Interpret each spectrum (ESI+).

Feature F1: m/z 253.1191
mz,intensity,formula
87.0548,2,
101.1186,2,
103.0509,2,
108.0461,2,
110.0710,4,
120.0804,84,C8H10N+
121.0857,6,
123.0565,4,
131.0494,5,C9H7O+
137.0654,2,
144.0756,3,
149.0683,2,
155.8428,2,
158.0848,3,
159.0843,2,
162.0915,3,
164.0620,2,
166.0867,100,C9H12NO2+ (C3H5NO2 lost)
167.0903,7,
175.1219,5,
196.1250,3,
207.1123,23,C11H15N2O2+ (CH2O2 lost)
207.1510,3,
226.1598,2,
235.1094,8,C12H15N2O3+ (H2O lost)
236.0975,3,
237.1193,2,
253.1181,27,precursor
Interpretation: Tentatively Ser-phe, NC(CO)C(=O)NC(Cc1ccccc1)C(=O)O or a related isomer (C12H16N2O4, [M+H]+). Class: Carboxylic acids and derivatives. Eluted at 0.8 min.
Structure candidates for C12H16N2O4 [M+H]+, most likely first: Ser-phe, NC(CO)C(=O)NC(Cc1ccccc1)C(=O)O: 64% | other: 36%

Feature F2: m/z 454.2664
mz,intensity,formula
84.0445,3,
84.0806,12,C5H10N+
102.0546,3,
110.0716,4,
129.1033,20,C6H13N2O+
130.0516,3,
133.0605,4,
134.0722,9,C7H8N3+
147.1159,3,
180.0768,29,C8H10N3O2+
181.0753,2,
197.1315,2,
201.1256,11,C12H15N3+•
213.0878,6,C9H13N2O4+
215.1019,3,
215.1395,96,C10H19N2O3+
216.1408,8,
229.1186,3,
229.1541,6,C11H21N2O3+
230.1147,80,C9H16N3O4+
240.1351,14,C11H18N3O3+
279.1451,5,C13H19N4O3+
307.1421,6,
337.1573,2,
337.1876,5,C16H25N4O4+
436.2462,2,
452.2279,4,
454.2661,100,precursor
Interpretation: Ion C21H36N5O6+, likely [M+H]+ of C21H35N5O6; structure open. A better scan would help confirm this. Eluted at 0.8 min.

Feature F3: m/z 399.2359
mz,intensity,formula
84.0438,4,C4H6NO+
84.0798,2,
86.0963,9,C5H12N+
110.0728,1,
112.0869,1,C5H10N3+
114.0913,1,C6H12NO+
115.0861,2,C5H11N2O+
116.0710,5,C5H10NO2+
120.0807,1,C8H10N+
129.0658,4,C5H9N2O2+
129.1030,3,C6H13N2O+
130.0487,1,
130.0983,1,C5H12N3O+
158.0932,6,C6H12N3O2+
159.0964,1,
169.1325,1,
175.1194,5,C6H15N4O2+
187.1129,1,C13H15O+
197.1290,11,C10H17N2O2+
198.1337,2,
230.1137,1,C9H16N3O4+
288.1540,1,
315.1374,1,
344.1703,1,
369.8480,1,
380.1819,1,
382.2106,2,C17H28N5O5+ (NH3 lost)
399.2360,100,precursor
Interpretation: [M+H]+ of C17H30N6O5; probably Pyroglutamylisoleucylarginine, CCC(C)C(NC(=O)C1CCC(=O)N1)C(=O)NC(CCCN=C(N)N)C(=O)O or a near isomer. Class: Polypeptides. Eluted at 0.8 min.
Structure candidates for C17H30N6O5 [M+H]+, most likely first: CC(C)CC(NC(=O)C1CCC(=O)N1)C(=O)NC(CCCN=C(N)N)C(=O)O: 13% | Pyroglutamylisoleucylarginine, CCC(C)C(NC(=O)C1CCC(=O)N1)C(=O)NC(CCCN=C(N)N)C(=O)O: 8% | other: 79%

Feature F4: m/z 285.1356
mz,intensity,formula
82.0522,2,
84.0812,8,C5H10N+
86.0946,6,
110.0710,34,C5H8N3+
111.0740,2,
116.0705,32,C5H10NO2+
120.0803,14,C8H10N+
129.1025,6,
130.0661,3,C9H8N+
137.0729,5,
143.1178,17,
165.0658,6,C8H9N2O2+
166.0615,12,C7H8N3O2+
171.1134,9,
173.1274,5,
181.0918,2,
185.1642,2,
193.0652,4,
212.1193,8,C13H14N3+ (C2H3NO2 lost)
223.1615,3,
227.1131,11,
253.1367,2,
257.1398,7,C14H17N4O+ (CO lost)
258.1429,4,
267.1288,2,
268.1101,4,C15H14N3O2+ (NH3 lost)
278.1433,2,
285.1357,100,precursor
Interpretation: Tentatively CYCLO(-HIS-PHE), O=C1NC(Cc2cnc[nH]2)C(=O)NC1Cc1ccccc1 or a related isomer (C15H16N4O2, [M+H]+). Class: Carboxylic acids and derivatives. Eluted at 0.8 min.
Structure candidates for C15H16N4O2 [M+H]+, most likely first: CYCLO(-HIS-PHE), O=C1NC(Cc2cnc[nH]2)C(=O)NC1Cc1ccccc1: 59% | other: 41%

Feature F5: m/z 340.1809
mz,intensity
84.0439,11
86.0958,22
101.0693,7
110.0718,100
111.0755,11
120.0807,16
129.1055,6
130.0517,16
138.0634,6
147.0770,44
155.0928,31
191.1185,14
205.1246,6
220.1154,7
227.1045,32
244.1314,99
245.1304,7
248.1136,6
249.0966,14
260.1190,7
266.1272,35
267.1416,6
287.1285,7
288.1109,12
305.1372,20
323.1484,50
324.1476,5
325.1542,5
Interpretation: Small ions: 120.0807 C8H10N+, 86.0958 C5H12N+, 84.0439 C4H6NO+. Often a marker: 120.0807 (phenylalanine immonium), 86.0958 (leucine or isoleucine immonium); isomers are possible. Formula: undetermined. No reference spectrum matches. Eluted at 0.9 min.

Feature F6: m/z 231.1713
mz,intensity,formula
84.0791,3,
85.0366,1,
85.0853,1,
86.0702,1,
86.0964,100,C5H12N+
87.1001,6,
104.0550,1,
110.0723,3,
116.0713,10,C5H10NO2+
117.0746,10,
118.0883,3,
129.1015,2,
132.1083,2,
139.0913,1,
144.1040,1,
157.1705,1,
167.1125,1,
182.0996,1,
184.1163,2,
185.1672,8,
189.0986,1,
200.1064,1,
212.1103,1,
213.1014,3,
231.1717,17,precursor
Interpretation: Ion C11H23N2O3+, likely [M+H]+ of C11H22N2O3; structure open. Class: Carboxylic acids and derivatives. A better scan would help confirm this. Eluted at 0.9 min.
Structure candidates for C11H22N2O3 [M+H]+, most likely first: Valylleucine, CC(C)CC(NC(=O)C(N)C(C)C)C(=O)O: 7% | ValylIsoleucine, CCC(C)C(NC(=O)C(N)C(C)C)C(=O)O: 6% | Leucylvaline, CC(C)CC(N)C(=O)NC(C(=O)O)C(C)C: 5% | CCCCNCC(=O)NC(C(=O)O)C(C)C: 3% | 2-(5-aminopentanoylamino)-4-methylpentanoic acid, CC(C)CC(NC(=O)CCCCN)C(=O)O: 3% | other: 76%

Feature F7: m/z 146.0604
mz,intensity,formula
91.0549,15,C7H7+ (C2HNO lost)
92.0663,1,
99.0499,2,
116.0562,2,
117.0587,8,
118.0362,3,
118.0650,98,C8H8N+ (CO lost)
119.0171,1,
119.0661,4,
127.0393,1,
130.0515,2,
144.0731,4,
146.0615,100,precursor
Interpretation: The ion is C9H8NO+. A better scan would help confirm this. Eluted at 0.9 min.

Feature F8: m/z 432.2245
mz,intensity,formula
86.0955,4,
102.0567,3,
115.0542,3,
116.0725,3,
118.0647,7,C8H8N+
132.0801,8,C9H10N+
141.1038,2,
142.0661,4,
143.0748,5,
144.0809,12,C10H10N+
146.0610,35,C9H8NO+
147.0641,5,
157.0987,5,
159.0937,4,
170.0573,4,
185.0934,6,C8H13N2O3+
188.0716,100,C11H10NO2+
189.0773,9,
203.1020,4,
205.0986,67,C11H13N2O2+
206.1005,5,
211.1064,5,
227.0999,4,
228.1361,4,
229.1151,3,
229.1515,5,
314.1329,6,
344.1850,7,
Interpretation: Tentatively CC(C)CC(NC(=O)C(N)CC(N)=O)C(=O)NC(Cc1c[nH]c2ccccc12)C(=O)O or a related isomer (C21H29N5O5, [M+H]+). Class: Polypeptides. Eluted at 0.9 min.
Structure candidates for C21H29N5O5 [M+H]+, most likely first: CC(C)CC(NC(=O)C(N)CC(N)=O)C(=O)NC(Cc1c[nH]c2ccccc12)C(=O)O: 23% | CCC(C)C(NC(=O)C(N)CC(N)=O)C(=O)NC(Cc1c[nH]c2ccccc12)C(=O)O: 7% | other: 70%

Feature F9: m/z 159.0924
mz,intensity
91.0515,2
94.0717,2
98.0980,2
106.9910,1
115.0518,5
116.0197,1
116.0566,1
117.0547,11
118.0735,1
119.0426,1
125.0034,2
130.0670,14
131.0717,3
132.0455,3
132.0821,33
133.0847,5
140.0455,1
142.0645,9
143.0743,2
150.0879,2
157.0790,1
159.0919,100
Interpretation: Best ion formula, uncertain: C10H11N2+. A better scan would help confirm this. Eluted at 0.9 min.

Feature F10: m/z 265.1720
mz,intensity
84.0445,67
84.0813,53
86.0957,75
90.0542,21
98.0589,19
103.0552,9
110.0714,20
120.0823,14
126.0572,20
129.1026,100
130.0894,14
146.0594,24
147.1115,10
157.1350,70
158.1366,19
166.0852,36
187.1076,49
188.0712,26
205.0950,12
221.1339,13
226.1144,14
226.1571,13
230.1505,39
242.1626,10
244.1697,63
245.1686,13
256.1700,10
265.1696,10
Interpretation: Small ions: 103.0552 C8H7+, 86.0957 C5H12N+, 84.0813 C5H10N+. Often a marker: 86.0957 (leucine or isoleucine immonium), 84.0813 (lysine or pipecolate immonium); isomers are possible. Formula: undetermined. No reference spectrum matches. Eluted at 0.9 min.

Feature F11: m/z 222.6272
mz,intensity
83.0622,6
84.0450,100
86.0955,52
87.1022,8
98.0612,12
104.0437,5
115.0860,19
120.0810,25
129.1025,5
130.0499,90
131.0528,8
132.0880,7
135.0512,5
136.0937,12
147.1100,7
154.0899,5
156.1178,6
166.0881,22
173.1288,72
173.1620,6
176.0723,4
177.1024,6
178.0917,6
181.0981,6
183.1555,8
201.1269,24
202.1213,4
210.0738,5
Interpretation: Formula: undetermined. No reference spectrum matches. Eluted at 0.9 min.

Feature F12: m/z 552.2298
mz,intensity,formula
86.0951,2,
91.0539,2,
116.0730,1,
118.0659,2,
119.0491,4,
129.1008,1,
136.0760,53,C8H10NO+
137.0790,5,
146.0612,3,
147.0770,2,
154.0807,1,
159.0783,8,
187.0714,5,C7H11N2O4+
188.0704,15,C11H10NO2+
203.1031,100,C8H15N2O4+
204.1056,9,
205.0974,13,C11H13N2O2+
227.1059,2,
233.0965,1,
305.1156,2,
314.1740,2,
322.1342,3,
348.1560,2,
350.1324,7,C11H20N5O8+
351.1352,1,
366.1675,5,C17H24N3O6+
367.1842,2,
447.1880,1,
Interpretation: Tentatively CC(NC(=O)C(N)CC(=O)O)C(=O)NC(Cc1ccc(O)cc1)C(=O)N1CCCC1C(=O)NC(CO)C(=O)O or a related isomer (C24H33N5O10, [M+H]+). Class: Polypeptides. Eluted at 0.9 min.
Structure candidates for C24H33N5O10 [M+H]+, most likely first: CC(NC(=O)C(N)CC(=O)O)C(=O)NC(Cc1ccc(O)cc1)C(=O)N1CCCC1C(=O)NC(CO)C(=O)O: 53% | other: 47%

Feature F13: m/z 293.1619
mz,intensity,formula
83.0603,15,C4H7N2+
84.0791,2,
95.0609,11,C5H7N2+
109.0646,3,C7H9O+
120.0565,4,C6H6N3+
122.0721,4,C6H8N3+
124.0874,6,C6H10N3+
130.0665,4,
134.0721,9,C7H8N3+
136.0858,9,
137.1072,13,C8H13N2+
139.1239,15,C8H15N2+
158.0611,3,C10H8NO+
201.1042,3,
202.1339,3,
204.1478,4,
219.1619,67,
220.1674,6,
221.1768,23,C12H21N4+ (C2O3 lost)
222.1814,3,
247.1084,11,C13H15N2O3+ (CH6N2 lost)
247.1565,57,C13H19N4O+ (CH2O2 lost)
248.1599,9,
249.1730,3,C13H21N4O+ (CO2 lost)
265.1696,15,
275.1491,12,C14H19N4O2+ (H2O lost)
276.1519,3,
293.1621,100,precursor
Interpretation: The ion is C14H21N4O3+. Eluted at 0.9 min.
Structure candidates for C14H20N4O3 [M+H]+, most likely first: CC(C)CC1NC=CN(C(Cc2cnc[nH]2)C(=O)O)C1=O (in silico): 10% | other: 90%

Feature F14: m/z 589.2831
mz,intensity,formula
84.0453,6,C4H6NO+
86.0967,10,C5H12N+
105.0656,10,C3H9N2O2+
116.0676,6,
132.1006,11,
154.0473,5,
155.1184,7,C8H15N2O+
171.0783,6,
182.0450,8,C8H8NO4+
187.1089,100,C8H15N2O3+
188.1113,6,
200.0553,5,C8H10NO5+
201.1205,4,
203.0672,18,
229.1174,5,
286.1024,10,
286.1771,13,C13H24N3O4+
304.1153,10,C11H18N3O7+
357.1760,5,
359.1550,5,
375.1863,11,
384.1884,4,
385.1740,29,
386.1677,6,
402.1946,6,
403.1812,39,
404.1843,9,
589.2795,24,precursor
Interpretation: Ion C24H41N6O11+, likely [M+H]+ of C24H40N6O11; structure open. Class: Carboxylic acids and derivatives. Eluted at 0.9 min.
Structure candidates for C24H40N6O11 [M+H]+, most likely first: CC(NC(=O)C1CCCN1C(=O)C(NC(=O)C(NC(=O)C(CC(=O)O)NC(=O)C(N)CO)C(C)O)C(C)C)C(=O)O (in silico): 11% | other: 89%

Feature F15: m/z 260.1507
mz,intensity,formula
84.0447,21,C4H6NO+
84.0808,100,C5H10N+
86.0971,43,C5H12N+
101.1082,4,
110.0713,8,
112.0829,5,
126.0561,5,C6H8NO2+
129.0799,9,
129.1024,61,
130.0485,26,
132.1033,10,
139.0518,6,
139.0796,8,
147.1109,10,
157.1330,10,
167.0791,10,
171.1118,15,
181.1329,7,
195.0762,15,
195.1500,19,
196.0603,5,
201.0949,5,
227.0999,5,
231.1440,7,
244.1630,11,
245.1285,7,
250.1513,6,
258.1557,6,
Interpretation: Best ion formula, uncertain: C12H22NO5+. The call may need more than this one scan. Eluted at 0.9 min.

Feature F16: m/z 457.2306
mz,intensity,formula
84.0440,13,C4H6NO+
86.0962,4,
113.0319,1,
116.0713,6,C5H10NO2+
118.0860,14,C5H12NO2+
119.0890,2,
130.0509,3,
141.1012,3,
147.0751,3,
155.1194,1,
169.0974,3,
183.1131,32,C9H15N2O2+
184.1185,3,
185.1662,1,
211.1085,19,C10H15N2O3+
212.1123,2,
213.1618,1,
228.1346,9,C10H18N3O3+
229.1192,100,C10H17N2O4+
229.1554,9,C11H21N2O3+
230.1216,10,
231.1235,1,
244.1297,43,C10H18N3O4+
245.1331,4,
Interpretation: Tentatively Pyroglutamylvaline, CC(C)C(NC(=O)C1CCC(=O)N1)C(=O)O or a related isomer (C10H16N2O4, [2M+H]+). Class: Carboxylic acids and derivatives. Another ion of the same compound would help confirm this. Eluted at 1.0 min.

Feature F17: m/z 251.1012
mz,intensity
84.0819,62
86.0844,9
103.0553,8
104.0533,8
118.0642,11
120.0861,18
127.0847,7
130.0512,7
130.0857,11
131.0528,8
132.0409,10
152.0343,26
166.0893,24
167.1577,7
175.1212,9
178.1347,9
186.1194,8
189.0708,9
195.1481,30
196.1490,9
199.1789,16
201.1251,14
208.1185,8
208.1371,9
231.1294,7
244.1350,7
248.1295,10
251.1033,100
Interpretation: Small ions: 84.0819 C5H10N+. Often a marker: 84.0819 (lysine or pipecolate immonium); isomers are possible. Formula: undetermined. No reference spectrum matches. Eluted at 1.0 min.

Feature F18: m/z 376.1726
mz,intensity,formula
84.0442,22,C4H6NO+
86.0981,12,
88.0393,8,C3H6NO2+
98.0234,7,C4H4NO2+
102.0538,12,
116.0701,4,C5H10NO2+
120.0815,4,C8H10N+
125.0724,6,
132.1024,18,C6H14NO2+
133.0631,5,
136.0399,8,C7H6NO2+
139.0474,6,
153.1022,6,C8H13N2O+
157.0633,8,
172.0595,6,
181.0627,13,C11H7N3+•
184.0949,7,
199.0693,10,
200.0635,6,
217.0840,100,
229.1548,11,C11H21N2O3+
239.1402,5,C12H19N2O3+
243.1330,11,C11H19N2O4+
245.0776,74,C9H13N2O6+
246.0809,10,
294.1457,4,
312.1922,10,
358.1855,8,
Interpretation: The ion is C15H26N3O8+. Class: Polypeptides. Eluted at 1.0 min.

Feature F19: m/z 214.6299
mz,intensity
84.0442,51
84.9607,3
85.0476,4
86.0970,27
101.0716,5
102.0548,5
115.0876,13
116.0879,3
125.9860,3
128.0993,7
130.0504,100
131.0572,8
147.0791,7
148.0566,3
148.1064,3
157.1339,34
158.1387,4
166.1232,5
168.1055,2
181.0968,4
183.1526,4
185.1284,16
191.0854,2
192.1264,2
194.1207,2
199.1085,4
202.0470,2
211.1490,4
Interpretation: Formula: undetermined. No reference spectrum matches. Eluted at 1.0 min.

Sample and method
Species: Escherichia coli
Instrument: maXis 4G
Preparation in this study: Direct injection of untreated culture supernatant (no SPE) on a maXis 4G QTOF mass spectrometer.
Extract: untreated, no SPE
Setting: American Gut bloom isolates
Material: culture supernatant
Method: direct injection, maXis 4G
Study: AMG Bloom Attack untreated supernatant
